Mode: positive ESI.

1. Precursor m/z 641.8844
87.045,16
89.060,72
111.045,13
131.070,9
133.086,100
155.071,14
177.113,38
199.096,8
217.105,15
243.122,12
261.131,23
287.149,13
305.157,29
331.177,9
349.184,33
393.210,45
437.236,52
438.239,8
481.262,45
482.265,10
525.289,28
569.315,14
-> Small ions: 89.060 C4H9O2+, 87.045 C4H7O2+. Retention time: 269 s.

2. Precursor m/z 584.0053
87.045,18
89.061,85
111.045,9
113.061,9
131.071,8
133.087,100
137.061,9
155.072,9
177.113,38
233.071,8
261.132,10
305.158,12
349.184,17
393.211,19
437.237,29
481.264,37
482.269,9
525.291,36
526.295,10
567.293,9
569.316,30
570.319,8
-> Small ions: 113.061 C6H9O2+, 89.061 C4H9O2+, 87.045 C4H7O2+. Retention time: 285 s.

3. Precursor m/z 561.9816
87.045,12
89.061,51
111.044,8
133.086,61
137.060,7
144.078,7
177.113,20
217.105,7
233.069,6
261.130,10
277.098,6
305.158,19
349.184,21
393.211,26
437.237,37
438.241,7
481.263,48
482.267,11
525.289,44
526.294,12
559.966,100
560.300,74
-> Small ions: 89.061 C4H9O2+, 87.045 C4H7O2+. Retention time: 283 s.

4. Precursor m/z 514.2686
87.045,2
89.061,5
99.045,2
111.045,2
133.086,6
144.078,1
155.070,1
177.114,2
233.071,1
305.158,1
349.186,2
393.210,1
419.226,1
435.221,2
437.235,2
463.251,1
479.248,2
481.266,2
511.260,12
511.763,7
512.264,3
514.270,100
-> Small ions: 111.045 C6H7O2+, 99.045 C5H7O2+, 89.061 C4H9O2+. Retention time: 268 s.

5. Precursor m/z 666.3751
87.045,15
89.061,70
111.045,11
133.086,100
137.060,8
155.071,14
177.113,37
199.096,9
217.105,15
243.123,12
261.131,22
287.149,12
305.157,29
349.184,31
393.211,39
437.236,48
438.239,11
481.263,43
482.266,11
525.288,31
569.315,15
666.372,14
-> Small ions: 111.045 C6H7O2+, 89.061 C4H9O2+, 87.045 C4H7O2+. Retention time: 271 s.

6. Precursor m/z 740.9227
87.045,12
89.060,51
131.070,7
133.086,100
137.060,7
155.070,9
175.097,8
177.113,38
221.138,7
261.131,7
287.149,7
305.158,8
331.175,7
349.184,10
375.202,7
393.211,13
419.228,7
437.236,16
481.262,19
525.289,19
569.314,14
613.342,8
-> Small ions: 89.060 C4H9O2+, 87.045 C4H7O2+. Retention time: 277 s.

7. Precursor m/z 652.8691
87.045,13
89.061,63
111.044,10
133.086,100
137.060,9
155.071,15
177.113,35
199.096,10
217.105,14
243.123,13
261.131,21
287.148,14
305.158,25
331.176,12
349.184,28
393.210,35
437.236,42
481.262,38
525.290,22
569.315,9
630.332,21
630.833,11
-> Small ions: 89.061 C4H9O2+, 87.045 C4H7O2+. Retention time: 268 s.

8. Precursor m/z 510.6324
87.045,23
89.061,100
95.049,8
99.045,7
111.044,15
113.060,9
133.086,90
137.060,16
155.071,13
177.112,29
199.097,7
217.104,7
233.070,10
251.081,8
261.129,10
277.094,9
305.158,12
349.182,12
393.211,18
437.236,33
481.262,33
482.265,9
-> Small ions: 99.045 C5H7O2+, 89.061 C4H9O2+, 87.045 C4H7O2+. Retention time: 278 s.

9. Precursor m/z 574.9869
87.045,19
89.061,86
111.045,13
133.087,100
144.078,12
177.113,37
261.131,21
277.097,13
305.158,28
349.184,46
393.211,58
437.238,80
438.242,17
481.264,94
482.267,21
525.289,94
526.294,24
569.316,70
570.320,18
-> Small ions: 111.045 C6H7O2+, 89.061 C4H9O2+, 87.045 C4H7O2+. Retention time: 283 s.

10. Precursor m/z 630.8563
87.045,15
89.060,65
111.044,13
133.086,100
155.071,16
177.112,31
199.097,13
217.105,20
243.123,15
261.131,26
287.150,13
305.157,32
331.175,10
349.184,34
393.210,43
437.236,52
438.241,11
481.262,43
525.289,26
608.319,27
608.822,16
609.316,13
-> Small ions: 89.060 C4H9O2+, 87.045 C4H7O2+. Retention time: 266 s.

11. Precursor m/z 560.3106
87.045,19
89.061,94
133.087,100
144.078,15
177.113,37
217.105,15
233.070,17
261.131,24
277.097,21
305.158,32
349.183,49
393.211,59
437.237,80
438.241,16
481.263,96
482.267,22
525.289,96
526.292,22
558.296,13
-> Small ions: 89.061 C4H9O2+, 87.045 C4H7O2+. Retention time: 282 s.

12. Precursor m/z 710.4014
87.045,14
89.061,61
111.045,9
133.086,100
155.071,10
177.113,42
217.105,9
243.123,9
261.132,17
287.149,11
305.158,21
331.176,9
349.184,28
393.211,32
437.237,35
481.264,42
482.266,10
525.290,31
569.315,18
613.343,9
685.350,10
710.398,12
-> Small ions: 155.071 C8H11O3+, 89.061 C4H9O2+, 87.045 C4H7O2+. Retention time: 274 s.

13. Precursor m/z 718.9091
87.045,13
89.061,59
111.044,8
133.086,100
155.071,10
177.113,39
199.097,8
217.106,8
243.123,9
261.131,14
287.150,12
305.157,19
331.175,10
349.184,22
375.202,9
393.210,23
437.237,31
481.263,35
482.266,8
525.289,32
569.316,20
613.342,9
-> Small ions: 89.061 C4H9O2+, 87.045 C4H7O2+. Retention time: 274 s.

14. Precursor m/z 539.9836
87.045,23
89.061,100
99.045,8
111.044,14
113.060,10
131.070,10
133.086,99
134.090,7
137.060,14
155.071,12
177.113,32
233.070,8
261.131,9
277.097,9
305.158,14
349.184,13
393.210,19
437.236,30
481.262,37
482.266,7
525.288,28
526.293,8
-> Small ions: 99.045 C5H7O2+, 89.061 C4H9O2+, 87.045 C4H7O2+. Retention time: 281 s.

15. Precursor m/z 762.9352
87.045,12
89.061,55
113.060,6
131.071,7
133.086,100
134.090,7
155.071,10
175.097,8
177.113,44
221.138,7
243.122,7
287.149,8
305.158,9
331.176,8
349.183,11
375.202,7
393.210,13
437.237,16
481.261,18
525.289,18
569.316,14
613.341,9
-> Small ions: 131.071 C6H11O3+, 89.061 C4H9O2+, 87.045 C4H7O2+. Retention time: 279 s.

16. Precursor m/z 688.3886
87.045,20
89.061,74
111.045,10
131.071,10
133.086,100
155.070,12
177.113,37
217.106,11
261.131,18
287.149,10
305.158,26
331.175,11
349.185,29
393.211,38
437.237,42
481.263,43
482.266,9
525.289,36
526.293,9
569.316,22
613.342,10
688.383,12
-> Small ions: 111.045 C6H7O2+, 89.061 C4H9O2+. Retention time: 274 s.

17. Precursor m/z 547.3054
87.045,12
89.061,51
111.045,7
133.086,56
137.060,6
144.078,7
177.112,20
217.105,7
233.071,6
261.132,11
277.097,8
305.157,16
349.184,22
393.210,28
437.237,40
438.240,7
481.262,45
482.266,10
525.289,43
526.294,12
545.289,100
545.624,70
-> Ion formula probably C26H47N2O8S+. This spectrum alone may not be enough to confirm it. Retention time: 282 s.

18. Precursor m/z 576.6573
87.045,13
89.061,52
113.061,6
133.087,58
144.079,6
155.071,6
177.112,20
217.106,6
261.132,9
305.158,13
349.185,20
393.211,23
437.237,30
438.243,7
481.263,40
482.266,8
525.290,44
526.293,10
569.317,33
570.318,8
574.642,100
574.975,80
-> Small ions: 155.071 C8H11O3+, 113.061 C6H9O2+, 89.061 C4H9O2+. Retention time: 285 s.

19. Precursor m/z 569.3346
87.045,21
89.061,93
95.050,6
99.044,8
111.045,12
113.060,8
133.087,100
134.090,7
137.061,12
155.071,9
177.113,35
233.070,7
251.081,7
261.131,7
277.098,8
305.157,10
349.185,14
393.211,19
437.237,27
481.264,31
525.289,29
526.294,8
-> Small ions: 113.060 C6H9O2+, 111.045 C6H7O2+, 95.050 C6H7O+, 89.061 C4H9O2+, 87.045 C4H7O2+. Retention time: 284 s.

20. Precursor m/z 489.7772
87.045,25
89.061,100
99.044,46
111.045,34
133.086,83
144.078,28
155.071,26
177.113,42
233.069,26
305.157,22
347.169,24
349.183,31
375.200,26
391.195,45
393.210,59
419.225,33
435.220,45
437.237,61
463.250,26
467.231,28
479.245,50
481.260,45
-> Small ions: 155.071 C8H11O3+, 111.045 C6H7O2+, 89.061 C4H9O2+, 87.045 C4H7O2+. Retention time: 265 s.

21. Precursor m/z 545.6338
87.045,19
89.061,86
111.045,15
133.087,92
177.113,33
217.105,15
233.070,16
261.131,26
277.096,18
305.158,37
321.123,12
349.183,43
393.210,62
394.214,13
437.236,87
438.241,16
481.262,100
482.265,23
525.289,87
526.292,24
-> Small ions: 111.045 C6H7O2+, 89.061 C4H9O2+, 87.045 C4H7O2+. Retention time: 281 s.

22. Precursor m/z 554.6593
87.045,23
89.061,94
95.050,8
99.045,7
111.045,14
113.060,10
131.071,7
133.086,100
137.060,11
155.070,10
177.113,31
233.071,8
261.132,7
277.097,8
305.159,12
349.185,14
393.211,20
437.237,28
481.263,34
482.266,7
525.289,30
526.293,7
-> Small ions: 131.071 C6H11O3+, 113.060 C6H9O2+, 111.045 C6H7O2+, 99.045 C5H7O2+, 95.050 C6H7O+, 89.061 C4H9O2+, 87.045 C4H7O2+. Retention time: 283 s.

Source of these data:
Species: Mus musculus
Instrument: maXis
Preparation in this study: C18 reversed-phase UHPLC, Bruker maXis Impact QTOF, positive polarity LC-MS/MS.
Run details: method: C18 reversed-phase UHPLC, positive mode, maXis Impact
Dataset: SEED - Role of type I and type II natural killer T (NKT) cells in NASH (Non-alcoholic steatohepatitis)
